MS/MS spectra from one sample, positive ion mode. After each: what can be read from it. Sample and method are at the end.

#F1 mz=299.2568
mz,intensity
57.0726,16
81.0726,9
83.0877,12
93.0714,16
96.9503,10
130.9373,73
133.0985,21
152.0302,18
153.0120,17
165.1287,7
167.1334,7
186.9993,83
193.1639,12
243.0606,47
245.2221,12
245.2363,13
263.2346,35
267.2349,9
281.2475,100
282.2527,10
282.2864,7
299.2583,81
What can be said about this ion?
Ion formula C18H35O3+; adduct and structure open. This scan alone may not settle the call. Retention time: 185 s.

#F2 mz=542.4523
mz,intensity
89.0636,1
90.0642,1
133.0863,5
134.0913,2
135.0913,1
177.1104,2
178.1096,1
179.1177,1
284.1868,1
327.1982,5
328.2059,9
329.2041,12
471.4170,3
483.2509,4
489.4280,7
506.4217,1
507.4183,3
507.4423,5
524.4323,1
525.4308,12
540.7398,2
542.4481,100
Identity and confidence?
Ion formula probably C28H62NO8+. The selected precursor is its M+2 isotope peak. Retention time: 146 s.

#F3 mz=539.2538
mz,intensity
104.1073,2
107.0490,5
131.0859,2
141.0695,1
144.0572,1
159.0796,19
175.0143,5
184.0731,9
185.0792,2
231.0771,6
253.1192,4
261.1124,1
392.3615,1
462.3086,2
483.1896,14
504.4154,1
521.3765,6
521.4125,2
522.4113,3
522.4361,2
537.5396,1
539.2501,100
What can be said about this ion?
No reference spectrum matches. No confident formula. Small ions: 141.0695 C11H9+, 131.0859 C10H11+, 104.1073 C5H14NO+. Retention time: 175 s.

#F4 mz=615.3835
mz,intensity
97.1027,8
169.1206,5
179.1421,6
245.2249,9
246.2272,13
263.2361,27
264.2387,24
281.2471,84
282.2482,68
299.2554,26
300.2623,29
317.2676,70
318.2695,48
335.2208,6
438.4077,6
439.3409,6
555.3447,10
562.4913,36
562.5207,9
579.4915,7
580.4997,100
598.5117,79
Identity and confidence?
Ion formula C34H56NaO8+; adduct and structure open. This ion alone may not settle the call. Retention time: 184 s.

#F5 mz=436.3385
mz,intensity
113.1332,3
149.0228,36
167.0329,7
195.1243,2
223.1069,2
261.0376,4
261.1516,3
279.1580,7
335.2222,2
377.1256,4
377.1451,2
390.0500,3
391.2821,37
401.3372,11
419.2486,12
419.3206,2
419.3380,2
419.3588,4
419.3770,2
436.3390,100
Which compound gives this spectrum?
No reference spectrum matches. No confident formula. Precursor loses C2H7N to 391.2821. Small ions: 113.1332 C8H17+. Retention time: 171 s.

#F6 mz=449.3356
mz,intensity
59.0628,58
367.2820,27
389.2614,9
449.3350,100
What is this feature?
Ion formula C26H45N2O4+; adduct and structure open. This ion alone may not settle the call. Retention time: 191 s.

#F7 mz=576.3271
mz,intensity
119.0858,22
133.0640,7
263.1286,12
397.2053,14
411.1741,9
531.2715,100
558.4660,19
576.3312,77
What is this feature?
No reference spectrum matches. No confident formula. Precursor loses C2H7N to 531.2715. Small ions: 119.0858 C9H11+. Retention time: 183 s.

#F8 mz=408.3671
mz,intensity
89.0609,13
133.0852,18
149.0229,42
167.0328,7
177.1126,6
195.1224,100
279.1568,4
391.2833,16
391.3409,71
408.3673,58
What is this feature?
[M+NH4]+ of C22H46O5; a weak lead is 2-[2-[2-(2-tetradecoxyethoxy)ethoxy]ethoxy]ethanol, CCCCCCCCCCCCCCOCCOCCOCCOCCO or something close to it. Retention time: 154 s.
Fragment ions: 408.3673 C22H50NO5+ precursor | 391.3409 C22H47O5+ (loss of NH3) | 195.1224 C8H19O5+
Possible structures for C22H46O5 [M+NH4]+ (probability): 0.62 2-[2-[2-(2-tetradecoxyethoxy)ethoxy]ethoxy]ethanol, CCCCCCCCCCCCCCOCCOCCOCCOCCO | 0.38 not listed

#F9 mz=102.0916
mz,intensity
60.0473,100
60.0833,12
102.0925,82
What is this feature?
Ion formula probably C5H12NO+. Retention time: 182 s.

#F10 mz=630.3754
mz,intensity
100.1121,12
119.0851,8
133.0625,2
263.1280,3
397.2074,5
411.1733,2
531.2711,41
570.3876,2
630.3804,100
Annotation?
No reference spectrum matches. No confident formula. Small ions: 119.0851 C9H11+, 100.1121 C6H14N+. Retention time: 181 s.

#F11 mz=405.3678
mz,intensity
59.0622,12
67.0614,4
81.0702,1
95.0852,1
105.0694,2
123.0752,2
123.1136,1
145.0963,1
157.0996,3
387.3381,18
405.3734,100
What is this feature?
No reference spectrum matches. No confident formula. Small ions: 145.0963 C6H13N2O2+, 105.0694 C8H9+, 95.0852 C7H11+, 81.0702 C6H9+. Retention time: 167 s.

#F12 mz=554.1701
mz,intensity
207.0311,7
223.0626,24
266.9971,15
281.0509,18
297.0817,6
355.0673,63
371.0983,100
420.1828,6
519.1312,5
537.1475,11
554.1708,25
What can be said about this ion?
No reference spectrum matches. No confident formula. Precursor loses NH3 to 537.1475. Retention time: 178 s.

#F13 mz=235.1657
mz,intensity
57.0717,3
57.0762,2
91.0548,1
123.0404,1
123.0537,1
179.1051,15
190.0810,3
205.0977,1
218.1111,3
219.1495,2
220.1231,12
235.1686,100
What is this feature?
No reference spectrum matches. No confident formula. Precursor loses C4H8 to 179.1051. Retention time: 144 s.

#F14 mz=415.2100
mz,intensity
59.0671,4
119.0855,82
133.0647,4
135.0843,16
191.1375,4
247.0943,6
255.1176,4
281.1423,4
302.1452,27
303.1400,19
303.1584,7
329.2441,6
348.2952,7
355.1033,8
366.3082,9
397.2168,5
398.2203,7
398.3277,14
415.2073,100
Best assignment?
Ion formula probably C24H31O6+. Retention time: 188 s.

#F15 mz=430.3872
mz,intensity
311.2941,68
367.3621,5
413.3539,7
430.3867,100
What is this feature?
Ion formula probably C25H52NO4+. Retention time: 177 s.
Fragment ions: 430.3867 C25H52NO4+ precursor | 311.2941 C20H39O2+

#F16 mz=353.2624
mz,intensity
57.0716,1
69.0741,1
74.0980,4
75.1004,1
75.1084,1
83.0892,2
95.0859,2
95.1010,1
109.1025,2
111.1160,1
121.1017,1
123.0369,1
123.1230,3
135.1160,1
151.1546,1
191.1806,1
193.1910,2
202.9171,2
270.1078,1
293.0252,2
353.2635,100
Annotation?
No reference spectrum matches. No confident formula. Small ions: 135.1160 C10H15+, 121.1017 C9H13+, 111.1160 C8H15+, 95.0859 C7H11+. Retention time: 167 s.

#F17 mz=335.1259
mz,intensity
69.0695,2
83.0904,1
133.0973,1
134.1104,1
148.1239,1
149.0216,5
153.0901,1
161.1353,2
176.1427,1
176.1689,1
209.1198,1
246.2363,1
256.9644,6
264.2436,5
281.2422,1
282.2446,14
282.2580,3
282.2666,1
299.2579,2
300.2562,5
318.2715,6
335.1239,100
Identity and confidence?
Ion formula probably C19H20NaO4+. This ion alone may not settle the call. Retention time: 180 s.

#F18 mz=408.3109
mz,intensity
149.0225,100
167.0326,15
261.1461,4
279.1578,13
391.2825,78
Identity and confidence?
Likely formula C24H38O4 ([M+NH4]+, ion C24H42NO4+). Retention time: 188 s.
Fragment ions: 391.2825 C24H39O4+ (loss of NH3) | 279.1578 C16H23O4+ | 149.0225 C8H5O3+
Possible structures for C24H38O4 [M+NH4]+ (probability): 0.30 Bis(2-ethylhexyl) terephthalate, CCCCC(CC)COC(=O)c1ccc(C(=O)OCC(CC)CCCC)cc1 | 0.09 bis(2-ethylhexyl) benzene-1,3-dicarboxylate, CCCCC(CC)COC(=O)c1cccc(C(=O)OCC(CC)CCCC)c1 | 0.06 dioctyl benzene-1,4-dicarboxylate, CCCCCCCCOC(=O)c1ccc(C(=O)OCCCCCCCC)cc1 | 0.04 bis(6-methylheptyl) benzene-1,3-dicarboxylate, CC(C)CCCCCOC(=O)c1cccc(C(=O)OCCCCCC(C)C)c1 | 0.04 dioctyl benzene-1,3-dicarboxylate, CCCCCCCCOC(=O)c1cccc(C(=O)OCCCCCCCC)c1 | 0.47 not listed

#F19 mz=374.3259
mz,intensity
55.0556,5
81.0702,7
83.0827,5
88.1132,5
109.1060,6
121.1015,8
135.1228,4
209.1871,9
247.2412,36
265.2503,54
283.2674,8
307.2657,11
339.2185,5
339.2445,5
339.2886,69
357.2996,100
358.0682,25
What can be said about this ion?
Ion formula probably C21H44NO4+. This ion alone may not settle the call. Retention time: 180 s.
Fragment ions: 357.2996 C21H41O4+ (loss of NH3) | 339.2886 C21H39O3+ (loss of H2O + NH3) | 247.2412 C18H31+ | 121.1015 C9H13+ | 81.0702 C6H9+

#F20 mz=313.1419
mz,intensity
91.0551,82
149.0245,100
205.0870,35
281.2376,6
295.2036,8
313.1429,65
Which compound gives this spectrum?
Ion formula probably C19H21O4+. This scan alone may not settle the call. Retention time: 145 s.

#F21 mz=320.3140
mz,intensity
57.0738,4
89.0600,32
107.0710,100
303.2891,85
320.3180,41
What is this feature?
[M+NH4]+ of C18H38O3; a weak lead is 2-(2-tetradecoxyethoxy)ethanol, CCCCCCCCCCCCCCOCCOCCO or something close to it. Retention time: 167 s.
Fragment ions: 320.3180 C18H42NO3+ precursor | 303.2891 C18H39O3+ (loss of NH3) | 107.0710 C4H11O3+
Possible structures for C18H38O3 [M+NH4]+ (probability): 0.62 2-(2-tetradecoxyethoxy)ethanol, CCCCCCCCCCCCCCOCCOCCO | 0.38 not listed

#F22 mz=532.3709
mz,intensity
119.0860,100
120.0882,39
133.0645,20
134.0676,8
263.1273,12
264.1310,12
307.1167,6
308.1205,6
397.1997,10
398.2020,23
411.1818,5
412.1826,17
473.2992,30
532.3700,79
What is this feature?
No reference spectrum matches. No confident formula. Precursor loses C3H9N to 473.2992. Small ions: 119.0860 C9H11+. Retention time: 173 s.

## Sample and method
Source: Homo sapiens
Study design: Serum from people with fatty liver disease (NAFLD/NASH) was collected at baseline and after 1 and 12 months of subcutaneous leptin treatment. The study asks how the serum metabolome changes during leptin administration.
This injection: method: positive mode QTOF; material: serum; time: baseline; clinical group: fatty liver disease (NAFLD); treatment: subcutaneous leptin
Project: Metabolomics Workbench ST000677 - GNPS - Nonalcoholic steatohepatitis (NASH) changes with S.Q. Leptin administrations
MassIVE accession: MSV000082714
